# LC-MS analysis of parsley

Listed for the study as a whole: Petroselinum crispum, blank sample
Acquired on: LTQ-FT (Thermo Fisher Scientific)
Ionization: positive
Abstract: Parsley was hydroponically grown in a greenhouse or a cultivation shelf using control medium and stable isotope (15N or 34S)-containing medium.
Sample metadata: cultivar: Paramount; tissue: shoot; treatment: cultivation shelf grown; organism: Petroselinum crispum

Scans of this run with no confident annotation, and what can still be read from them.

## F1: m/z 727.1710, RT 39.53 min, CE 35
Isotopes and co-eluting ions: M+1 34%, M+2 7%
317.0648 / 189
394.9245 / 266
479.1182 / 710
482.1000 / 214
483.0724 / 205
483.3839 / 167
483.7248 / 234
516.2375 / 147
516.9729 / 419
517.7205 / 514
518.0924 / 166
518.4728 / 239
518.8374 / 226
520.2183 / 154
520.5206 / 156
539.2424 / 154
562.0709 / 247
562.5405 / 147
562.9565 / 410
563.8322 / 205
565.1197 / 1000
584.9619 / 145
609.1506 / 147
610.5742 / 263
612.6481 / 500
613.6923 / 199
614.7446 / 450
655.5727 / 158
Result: Ion formula probably C31H35O20+. Some main peaks are unassigned, so the spectrum may be mixed.

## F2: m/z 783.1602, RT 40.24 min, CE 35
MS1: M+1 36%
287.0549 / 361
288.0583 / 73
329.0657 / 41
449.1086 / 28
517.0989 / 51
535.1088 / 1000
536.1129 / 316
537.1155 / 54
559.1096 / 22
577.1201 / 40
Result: Likely formula C33H34O22 ([M+H]+, ion C33H35O22+). Estimated probability 0.75.
Structure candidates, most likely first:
  O=C(O)CC(=O)OCC1OC(Oc2cc(O)c3c(=O)cc(-c4ccc(O)c(OC5OC(COC(=O)CC(=O)O)C(O)C(O)C5O)c4)oc3c2)C(O)C(O)C1O as [M+H]+ (in silico), p=0.10
  O=C(O)CC(=O)OCC1OC(Oc2cc3c(OC4OC(COC(=O)CC(=O)O)C(O)C(O)C4O)cc(O)cc3[o+]c2-c2ccc(O)c(O)c2)C(O)C(O)C1O as [M]+, p=0.08
  none of these, p=0.82
Peak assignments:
  287.0549: C15H11O6+
  329.0657: C17H13O7+
  517.0989: C24H21O13+
  535.1088: C24H23O14+
  577.1201: C26H25O15+

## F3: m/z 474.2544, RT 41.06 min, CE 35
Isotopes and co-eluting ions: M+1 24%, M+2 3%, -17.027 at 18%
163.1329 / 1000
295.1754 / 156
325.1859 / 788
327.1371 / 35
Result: Ranked ion formulas (unconfirmed): C19H40NO12+ (score 0.81, explains 79%). If right, neutral C19H36O12, [M+NH4]+. Under C19H40NO12+: peaks explained: 325.1859 C14H29O8+, 295.1754 C13H27O7+, 163.1329 C8H19O3+.

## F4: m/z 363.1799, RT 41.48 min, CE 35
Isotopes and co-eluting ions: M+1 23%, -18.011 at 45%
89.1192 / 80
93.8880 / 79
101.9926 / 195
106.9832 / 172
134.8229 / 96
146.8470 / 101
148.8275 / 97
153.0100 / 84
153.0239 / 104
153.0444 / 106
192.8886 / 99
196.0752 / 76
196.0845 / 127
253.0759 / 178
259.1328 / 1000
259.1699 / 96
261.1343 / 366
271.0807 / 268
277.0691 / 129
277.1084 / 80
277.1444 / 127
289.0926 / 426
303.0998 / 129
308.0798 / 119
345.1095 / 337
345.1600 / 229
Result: The ion is C20H27O6+. Some main peaks are unassigned, so the spectrum may be mixed.

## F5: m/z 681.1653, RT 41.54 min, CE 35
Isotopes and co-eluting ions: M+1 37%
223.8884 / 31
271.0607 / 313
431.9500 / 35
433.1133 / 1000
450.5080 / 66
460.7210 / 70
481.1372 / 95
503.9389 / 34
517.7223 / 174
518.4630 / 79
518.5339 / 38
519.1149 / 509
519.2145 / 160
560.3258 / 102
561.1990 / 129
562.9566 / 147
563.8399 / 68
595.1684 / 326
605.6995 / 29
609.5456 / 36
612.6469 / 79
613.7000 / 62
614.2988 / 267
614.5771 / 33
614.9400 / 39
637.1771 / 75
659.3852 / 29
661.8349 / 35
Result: Likely formula C30H32O18 ([M+H]+, ion C30H33O18+). Estimated probability 0.75.
Peak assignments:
  271.0607: C15H11O5+
  433.1133: C21H21O10+
  519.1149: C24H23O13+ loss of C6H10O5
  595.1684: C27H31O15+ loss of C3H2O3
  637.1771: C29H33O16+ loss of CO2

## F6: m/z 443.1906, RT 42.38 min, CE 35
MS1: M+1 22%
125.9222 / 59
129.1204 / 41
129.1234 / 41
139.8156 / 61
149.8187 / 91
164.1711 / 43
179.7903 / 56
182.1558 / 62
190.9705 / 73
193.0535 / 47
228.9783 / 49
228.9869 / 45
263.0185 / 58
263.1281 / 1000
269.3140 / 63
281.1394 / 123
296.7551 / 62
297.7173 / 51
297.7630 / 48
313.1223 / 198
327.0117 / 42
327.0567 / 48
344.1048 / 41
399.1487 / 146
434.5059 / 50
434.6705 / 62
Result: Ion formula probably C21H31O10+. Estimated probability 0.58.
Peak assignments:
  263.1281: C15H19O4+ loss of C6H12O6
  281.1394: C15H21O5+ loss of C6H10O5

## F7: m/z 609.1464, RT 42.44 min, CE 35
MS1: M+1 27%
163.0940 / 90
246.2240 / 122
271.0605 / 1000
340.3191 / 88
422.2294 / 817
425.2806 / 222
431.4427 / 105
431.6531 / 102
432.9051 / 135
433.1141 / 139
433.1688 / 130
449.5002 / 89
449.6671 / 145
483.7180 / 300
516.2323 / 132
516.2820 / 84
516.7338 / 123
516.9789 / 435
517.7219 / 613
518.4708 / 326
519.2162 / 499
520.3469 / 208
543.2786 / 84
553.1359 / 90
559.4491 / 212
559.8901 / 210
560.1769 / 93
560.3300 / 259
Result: Ion formula probably C27H29O16+. This scan alone may not settle the call. Some main peaks are unassigned, so the spectrum may be mixed.

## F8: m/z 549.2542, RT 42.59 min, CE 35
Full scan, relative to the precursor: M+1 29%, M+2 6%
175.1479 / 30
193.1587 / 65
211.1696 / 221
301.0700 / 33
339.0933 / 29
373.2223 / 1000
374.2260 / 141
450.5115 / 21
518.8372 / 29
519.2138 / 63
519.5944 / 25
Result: Ion formula probably C25H41O13+. Estimated probability 0.53.
Structure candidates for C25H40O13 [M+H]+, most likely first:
  CC1=CC(=O)CC(C)(C)C1CCC(C)OC1OC(CO)C(O)C(O)C1OC1OC(C(=O)O)C(O)C(O)C1O, p=0.35
  none of these, p=0.65
Peak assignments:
  193.1587: C13H21O+
  211.1696: C13H23O2+
  373.2223: C19H33O7+ loss of C6H8O6

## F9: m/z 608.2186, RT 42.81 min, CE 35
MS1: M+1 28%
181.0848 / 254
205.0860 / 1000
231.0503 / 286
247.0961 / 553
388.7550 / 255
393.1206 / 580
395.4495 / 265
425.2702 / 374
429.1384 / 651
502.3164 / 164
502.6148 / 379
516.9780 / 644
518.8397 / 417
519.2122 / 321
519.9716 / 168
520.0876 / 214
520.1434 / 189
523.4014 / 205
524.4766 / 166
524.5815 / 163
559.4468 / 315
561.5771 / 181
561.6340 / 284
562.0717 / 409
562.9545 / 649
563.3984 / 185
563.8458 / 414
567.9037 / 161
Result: Ion formula probably C25H38NO16+. Some main peaks are unassigned, so the spectrum may be mixed.

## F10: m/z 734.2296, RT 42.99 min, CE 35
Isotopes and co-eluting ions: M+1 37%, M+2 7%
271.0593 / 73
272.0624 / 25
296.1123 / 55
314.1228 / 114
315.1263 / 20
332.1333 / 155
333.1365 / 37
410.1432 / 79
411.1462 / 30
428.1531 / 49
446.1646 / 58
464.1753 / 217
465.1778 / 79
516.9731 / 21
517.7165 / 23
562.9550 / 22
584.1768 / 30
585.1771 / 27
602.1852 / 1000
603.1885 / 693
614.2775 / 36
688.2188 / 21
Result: Ranked ion formulas (unconfirmed): C34H40NO17+ (score 0.75, explains 90%). If right, neutral C34H36O17, [M+NH4]+. Under C34H40NO17+: assigned ions: 603.1885 C33H31O11+, 602.1852 C29H32NO13+, 464.1753 C19H30NO12+, 446.1646 C19H28NO11+, 410.1432 C19H24NO9+, 332.1333 C14H22NO8+, 314.1228 C14H20NO7+, 296.1123 C14H18NO6+, 271.0593 C15H11O5+.

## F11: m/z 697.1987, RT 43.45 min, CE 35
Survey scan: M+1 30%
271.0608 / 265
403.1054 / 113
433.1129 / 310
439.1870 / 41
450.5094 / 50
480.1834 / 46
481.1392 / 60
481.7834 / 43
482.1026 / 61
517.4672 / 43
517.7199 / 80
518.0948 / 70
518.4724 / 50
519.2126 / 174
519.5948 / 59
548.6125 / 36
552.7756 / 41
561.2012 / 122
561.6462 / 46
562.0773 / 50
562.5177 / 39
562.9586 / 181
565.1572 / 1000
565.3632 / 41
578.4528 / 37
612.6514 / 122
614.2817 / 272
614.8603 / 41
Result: Ion formula probably C31H37O18+. Estimated probability 0.60.
Peak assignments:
  271.0608: C15H11O5+
  433.1129: C21H21O10+
  481.1392: C15H29O17+
  565.1572: C26H29O14+ loss of C5H8O4

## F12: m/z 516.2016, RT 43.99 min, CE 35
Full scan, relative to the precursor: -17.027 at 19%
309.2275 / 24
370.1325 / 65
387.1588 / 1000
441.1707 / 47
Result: Losses from the precursor: C5H7NO3 to 387.1588. Ranked ion formulas (unconfirmed): C25H35NNaO7S+ (score 0.36, explains 100%).

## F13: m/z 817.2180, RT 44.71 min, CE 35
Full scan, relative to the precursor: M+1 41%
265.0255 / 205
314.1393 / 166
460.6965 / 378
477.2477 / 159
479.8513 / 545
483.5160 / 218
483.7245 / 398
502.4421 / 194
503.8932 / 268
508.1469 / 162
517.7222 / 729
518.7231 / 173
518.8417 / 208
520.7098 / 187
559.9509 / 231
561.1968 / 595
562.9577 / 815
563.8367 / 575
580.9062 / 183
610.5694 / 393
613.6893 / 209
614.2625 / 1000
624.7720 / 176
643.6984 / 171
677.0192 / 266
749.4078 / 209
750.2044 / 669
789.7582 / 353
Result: Ion formula probably C38H41O20+. Some main peaks are unassigned, so the spectrum may be mixed.

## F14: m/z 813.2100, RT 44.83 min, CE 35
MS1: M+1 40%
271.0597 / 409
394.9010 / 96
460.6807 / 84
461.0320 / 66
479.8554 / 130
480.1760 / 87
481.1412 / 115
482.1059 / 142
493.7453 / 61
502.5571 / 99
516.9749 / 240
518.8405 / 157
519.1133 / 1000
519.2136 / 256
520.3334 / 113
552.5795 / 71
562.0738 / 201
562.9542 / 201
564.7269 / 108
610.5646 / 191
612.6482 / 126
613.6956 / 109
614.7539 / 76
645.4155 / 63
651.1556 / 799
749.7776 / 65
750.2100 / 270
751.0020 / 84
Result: The ion is C35H41O22+. This scan alone may not settle the call. Estimated probability 0.95.
Peak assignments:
  271.0597: C15H11O5+
  481.1412: C15H29O17+
  482.1059: C21H22O13+•
  516.9749: C17H9O19+
  519.1133: C24H23O13+
  651.1556: C29H31O17+ loss of C6H10O5

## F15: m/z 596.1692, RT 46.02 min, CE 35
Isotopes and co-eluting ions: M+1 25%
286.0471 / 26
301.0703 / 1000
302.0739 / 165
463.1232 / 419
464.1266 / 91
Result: The ion is C27H31O15+. The selected precursor is its M+1 isotope peak. Estimated probability 0.98.

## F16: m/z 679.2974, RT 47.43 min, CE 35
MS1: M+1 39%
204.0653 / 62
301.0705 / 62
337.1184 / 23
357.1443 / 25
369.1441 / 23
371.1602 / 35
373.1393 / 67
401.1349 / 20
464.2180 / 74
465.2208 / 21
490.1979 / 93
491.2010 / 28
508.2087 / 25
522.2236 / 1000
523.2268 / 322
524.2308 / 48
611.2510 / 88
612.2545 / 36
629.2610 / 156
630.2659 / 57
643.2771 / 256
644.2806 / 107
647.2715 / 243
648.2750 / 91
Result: Losses from the precursor: CH4O to 647.2715, 2 H2O to 643.2771.

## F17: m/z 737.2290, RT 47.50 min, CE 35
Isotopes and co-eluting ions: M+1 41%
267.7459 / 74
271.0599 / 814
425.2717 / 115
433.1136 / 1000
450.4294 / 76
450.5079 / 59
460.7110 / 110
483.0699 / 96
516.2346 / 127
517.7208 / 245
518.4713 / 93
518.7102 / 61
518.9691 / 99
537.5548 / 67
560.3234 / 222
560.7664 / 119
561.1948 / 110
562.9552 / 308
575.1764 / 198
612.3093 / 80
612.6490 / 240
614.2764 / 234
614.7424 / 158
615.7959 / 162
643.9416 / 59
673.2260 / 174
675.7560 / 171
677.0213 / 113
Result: Ion formula probably C34H41O18+.

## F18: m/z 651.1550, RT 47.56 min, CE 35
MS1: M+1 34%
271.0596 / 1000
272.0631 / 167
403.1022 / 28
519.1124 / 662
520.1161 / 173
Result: Likely formula C29H30O17 ([M+H]+, ion C29H31O17+). Estimated probability 0.83.
Peak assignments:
  271.0596: C15H11O5+
  519.1124: C24H23O13+ loss of C5H8O4

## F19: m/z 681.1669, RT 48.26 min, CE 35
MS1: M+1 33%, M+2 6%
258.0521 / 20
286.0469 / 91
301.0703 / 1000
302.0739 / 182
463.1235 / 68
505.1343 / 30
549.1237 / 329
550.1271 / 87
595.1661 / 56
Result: Likely formula C30H32O18 ([M+H]+, ion C30H33O18+). Estimated probability 0.79.
Peak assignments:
  301.0703: C16H13O6+
  463.1235: C22H23O11+
  549.1237: C25H25O14+ loss of C5H8O4
  595.1661: C27H31O15+ loss of C3H2O3
